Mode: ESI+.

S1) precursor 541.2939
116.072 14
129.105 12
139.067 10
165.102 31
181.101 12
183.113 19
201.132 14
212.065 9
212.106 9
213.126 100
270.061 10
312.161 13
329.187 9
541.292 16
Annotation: By mass alone: 116.072 C5H10NO2+. Formula: undetermined. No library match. Retention time: 2.4 min.

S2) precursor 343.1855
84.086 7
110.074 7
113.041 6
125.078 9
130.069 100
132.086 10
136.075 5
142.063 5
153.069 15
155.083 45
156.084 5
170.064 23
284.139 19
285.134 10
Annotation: Composition C17H23N6O2+; not identified further. This scan alone may not settle the call. Much of the strong signal is not assigned to this ion. Retention time: 2.6 min.

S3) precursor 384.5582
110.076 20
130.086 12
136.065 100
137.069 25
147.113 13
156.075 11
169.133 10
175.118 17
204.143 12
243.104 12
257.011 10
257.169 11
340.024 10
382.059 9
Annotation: By mass alone: 147.113 C6H15N2O2+. Formula: undetermined. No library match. Retention time: 2.7 min.

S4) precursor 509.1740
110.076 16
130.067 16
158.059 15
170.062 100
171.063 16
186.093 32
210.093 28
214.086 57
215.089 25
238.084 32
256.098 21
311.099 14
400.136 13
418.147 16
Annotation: Formula: undetermined. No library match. Retention time: 2.7 min.

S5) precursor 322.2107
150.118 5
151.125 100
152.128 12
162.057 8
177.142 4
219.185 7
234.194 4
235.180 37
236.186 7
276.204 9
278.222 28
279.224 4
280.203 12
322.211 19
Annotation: Losses from the precursor: C2H2O to 280.203, CO2 to 278.222. Formula: undetermined. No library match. Retention time: 2.8 min.

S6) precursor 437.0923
162.057 42
163.059 9
208.062 13 C10H10NO4+
209.064 3
230.043 100 C10H9NNaO4+
231.047 11
238.041 3
246.007 7
254.033 3
256.048 3
264.018 4
282.030 23
283.035 4
300.038 5
Annotation: Best ion formula, uncertain: C20H18N2NaO8+. (p = 0.87). Retention time: 2.8 min.

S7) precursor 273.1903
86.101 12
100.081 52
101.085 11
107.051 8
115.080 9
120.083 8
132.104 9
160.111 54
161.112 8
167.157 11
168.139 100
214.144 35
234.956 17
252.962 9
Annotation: Formula: undetermined. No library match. Retention time: 3.0 min.

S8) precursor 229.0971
115.058 29
116.062 6
129.072 2
142.068 10
143.076 2
168.070 8
182.084 7
183.092 100 C12H11N2+ (CH2O2 lost)
184.097 13
Annotation: Likely formula C13H12N2O2 ([M+H]+, ion C13H13N2O2+). This scan alone may not settle the call. (p = 0.84). Retention time: 3.1 min.
Chance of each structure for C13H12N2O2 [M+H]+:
- CC1=NC(C(=O)O)Cc2c1[nH]c1ccccc21: 0.32
- CC1=NCC(C(=O)O)c2c1[nH]c1ccccc21: 0.04
- not listed: 0.64

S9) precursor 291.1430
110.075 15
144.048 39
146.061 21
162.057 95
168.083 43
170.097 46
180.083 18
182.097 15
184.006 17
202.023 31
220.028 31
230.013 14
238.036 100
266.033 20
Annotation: Likely calcium adduct ion: CaC8H26N3O4Na+. (p = 0.55). Retention time: 3.1 min.

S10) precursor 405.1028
120.086 6
130.090 8
136.080 8
146.062 43
162.058 13
191.117 6
213.107 6
214.047 100 C10H9NNaO3+
215.052 9
254.031 8
266.027 6
284.044 6
323.202 6
361.223 17
Annotation: [2M+Na]+ of C10H9NO3, probably (2-oxo-2,3-dihydro-1H-indol-3-yl)acetic acid, O=C(O)CC1C(O)=Nc2ccccc21. This ion alone may not settle the call. (p = 0.77). Retention time: 3.2 min.

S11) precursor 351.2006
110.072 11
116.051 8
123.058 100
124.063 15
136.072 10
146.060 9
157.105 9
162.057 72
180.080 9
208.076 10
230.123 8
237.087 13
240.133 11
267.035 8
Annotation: Best ion formula, uncertain: C17H27N4O4+. Much of the strong signal is not assigned to this ion. Retention time: 3.2 min.

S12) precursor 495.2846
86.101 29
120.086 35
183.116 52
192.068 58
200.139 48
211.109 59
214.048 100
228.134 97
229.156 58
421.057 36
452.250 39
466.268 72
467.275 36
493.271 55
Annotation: Formula: undetermined. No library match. Retention time: 3.2 min.

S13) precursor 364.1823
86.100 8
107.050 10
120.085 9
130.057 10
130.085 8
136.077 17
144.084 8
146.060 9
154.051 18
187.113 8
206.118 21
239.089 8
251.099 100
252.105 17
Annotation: By mass alone: 136.077 C8H10NO+, 107.050 C7H7O+. Formula: undetermined. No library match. Retention time: 3.2 min.

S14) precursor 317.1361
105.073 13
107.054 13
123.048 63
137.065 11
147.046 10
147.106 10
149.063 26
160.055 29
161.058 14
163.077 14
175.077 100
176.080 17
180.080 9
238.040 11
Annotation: Composition C18H21O5+; not identified further. This scan alone may not settle the call. Much of the strong signal is not assigned to this ion. Retention time: 3.3 min.

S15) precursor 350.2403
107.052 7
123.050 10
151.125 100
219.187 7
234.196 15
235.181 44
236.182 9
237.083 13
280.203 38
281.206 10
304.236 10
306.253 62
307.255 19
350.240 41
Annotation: Losses from the precursor: CO2 to 306.253, CH2O2 to 304.236. Formula: undetermined. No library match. Retention time: 3.3 min.

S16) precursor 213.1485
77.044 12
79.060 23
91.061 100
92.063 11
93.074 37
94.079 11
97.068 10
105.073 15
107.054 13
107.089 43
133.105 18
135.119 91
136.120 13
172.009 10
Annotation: Composition C12H21O3+; not identified further. This scan alone may not settle the call. Much of the strong signal is not assigned to this ion. Retention time: 3.3 min.

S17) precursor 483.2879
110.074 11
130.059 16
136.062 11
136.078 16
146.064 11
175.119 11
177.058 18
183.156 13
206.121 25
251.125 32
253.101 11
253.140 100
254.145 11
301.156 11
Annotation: Best ion formula, uncertain: C24H44NaO8+. This scan alone may not settle the call. Much of the strong signal is not assigned to this ion. Retention time: 3.4 min.

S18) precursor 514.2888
110.077 17
206.117 100 C12H16NO2+
207.121 19
211.135 19 C12H19O3+
217.084 14 C8H13N2O5+
260.130 19 C15H18NO3+
266.120 15 C17H16NO2+
277.189 73
278.137 93
278.193 19
294.219 17 C16H28N3O2+
348.233 18 C24H30NO+
497.271 17
514.286 22 precursor
Annotation: Best ion formula, uncertain: C28H40N3O6+. (p = 0.53). Retention time: 3.4 min.

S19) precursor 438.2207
86.065 19
86.102 23
110.076 9
116.079 8
119.052 7
120.083 6
132.069 100 C8H8N2+•
142.051 16 C6H8NO3+
147.048 34
159.080 7 C11H11O+
199.150 9 C15H19+
206.121 26
225.162 6
245.149 35 C11H21N2O4+
Annotation: Best ion formula, uncertain: C21H32N3O7+. (p = 0.65). Retention time: 3.5 min.
Chance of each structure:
- CC(C)CC(NC(=O)C(N)CC(CO)C(=O)O)C(=O)NC(Cc1ccccc1)C(=O)O as [M+H]+ (in silico): 0.09
- Pyloricidin C, CC(C)CC(N)C(=O)NC(CO)C(O)C(O)C(O)C(=O)NC(CC(=O)O)c1ccccc1 as [M+H-H2O]+: 0.03
- not listed: 0.88

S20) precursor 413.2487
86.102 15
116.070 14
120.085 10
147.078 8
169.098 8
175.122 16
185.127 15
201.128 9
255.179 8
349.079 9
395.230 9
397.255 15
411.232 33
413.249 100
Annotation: By mass alone: 116.070 C5H10NO2+. Formula: undetermined. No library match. Retention time: 3.6 min.

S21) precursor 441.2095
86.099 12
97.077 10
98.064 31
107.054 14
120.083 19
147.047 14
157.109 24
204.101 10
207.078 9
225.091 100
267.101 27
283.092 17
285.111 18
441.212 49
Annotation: By mass alone: 97.077 C5H9N2+. Formula: undetermined. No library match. Retention time: 3.7 min.

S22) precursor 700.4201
169.134 52 C9H17N2O+
185.131 21
197.132 40 C15H17+
233.150 34
272.159 23 C7H22N5O6+
284.159 38
298.181 31 C19H24NO2+
429.270 100
440.288 20
468.280 23
516.299 32
551.318 19
569.329 27
700.420 25 precursor
Annotation: Best ion formula, uncertain: C32H58N7O10+. (p = 0.59). Retention time: 3.7 min.

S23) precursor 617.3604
116.076 12
120.083 13
130.055 7
136.076 7 C8H10NO+
146.096 7 C10H12N+
147.080 16
149.063 8
227.104 13
233.166 41 C14H21N2O+
244.128 100
245.130 16
261.159 27 C15H21N2O2+
295.162 9 C10H23N4O6+
325.208 8 C12H29N4O6+
Annotation: Best ion formula, uncertain: C31H49N6O7+. (p = 0.58). Retention time: 3.7 min.
Chance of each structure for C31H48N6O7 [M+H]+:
- CC(C)CC(NC(=O)C(N)Cc1ccccc1)C(=O)NC(CC(C)C)C(=O)N1CCCC1C(=O)NC(CCC(N)=O)C(=O)O (in silico): 0.09
- CC(C)CC(N)C(=O)NC(CC(C)C)C(=O)NC(Cc1ccccc1)C(=O)N1CCCC1C(=O)NC(CCC(N)=O)C(=O)O (in silico): 0.03
- not listed: 0.88

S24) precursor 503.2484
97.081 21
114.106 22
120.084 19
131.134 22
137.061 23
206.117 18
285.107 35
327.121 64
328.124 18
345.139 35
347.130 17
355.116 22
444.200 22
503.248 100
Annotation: Formula: undetermined. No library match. Retention time: 3.8 min.

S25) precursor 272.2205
81.078 13
83.091 10
91.060 12
95.091 15
105.074 10
129.073 12
130.070 10
144.081 10
182.089 21
183.094 9
222.187 72 C14H24NO+ (CH6O2 lost)
254.212 100 C15H28NO2+ (H2O lost)
255.210 10
272.220 21 precursor
Annotation: Likely formula C15H29NO3 ([M+H]+, ion C15H30NO3+). (p = 0.72). Retention time: 3.9 min.

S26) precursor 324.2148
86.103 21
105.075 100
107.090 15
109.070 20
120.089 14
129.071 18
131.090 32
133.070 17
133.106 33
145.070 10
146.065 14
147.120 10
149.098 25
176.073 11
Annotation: Likely formula C18H29NO4 ([M+H]+, ion C18H30NO4+). Much of the strong signal is not assigned to this ion. Retention time: 3.9 min.

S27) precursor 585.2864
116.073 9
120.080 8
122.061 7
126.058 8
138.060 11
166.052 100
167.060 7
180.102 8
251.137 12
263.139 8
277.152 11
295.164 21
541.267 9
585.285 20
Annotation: By mass alone: 122.061 C7H8NO+, 120.080 C8H10N+. Formula: undetermined. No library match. Retention time: 4.0 min.

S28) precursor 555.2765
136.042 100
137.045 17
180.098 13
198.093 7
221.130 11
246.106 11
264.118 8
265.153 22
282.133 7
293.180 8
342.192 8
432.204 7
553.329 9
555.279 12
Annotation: Formula: undetermined. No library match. Retention time: 4.0 min.

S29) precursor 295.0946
107.055 27
145.065 20 C10H9O+
173.063 51
178.080 36
179.086 33 C14H11+
182.075 29
203.082 16
207.084 34
208.088 25 C15H12O+•
210.066 26
221.096 34 C16H13O+ (C2H2O3 lost)
225.091 100 C15H13O2+ (C3H2O2 lost)
249.090 81 C17H13O2+ (CH2O2 lost)
267.101 57 C17H15O3+ (CO lost)
Annotation: Likely formula C18H14O4 ([M+H]+, ion C18H15O4+). (p = 0.79). Retention time: 4.1 min.

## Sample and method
Organism: Mus musculus
Instrument: maXis 4G
Study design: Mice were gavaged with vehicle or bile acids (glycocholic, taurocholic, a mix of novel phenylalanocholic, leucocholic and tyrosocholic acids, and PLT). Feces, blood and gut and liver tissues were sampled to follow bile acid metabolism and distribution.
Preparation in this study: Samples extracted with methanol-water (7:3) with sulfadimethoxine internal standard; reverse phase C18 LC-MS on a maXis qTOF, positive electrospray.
Material: feces
Time: time point 2
Extract: methanol-water (7:3)
Treatment: glycocholic acid gavage
Study: Bile acids gavage experiment
Tags: bile acids, mice
Repository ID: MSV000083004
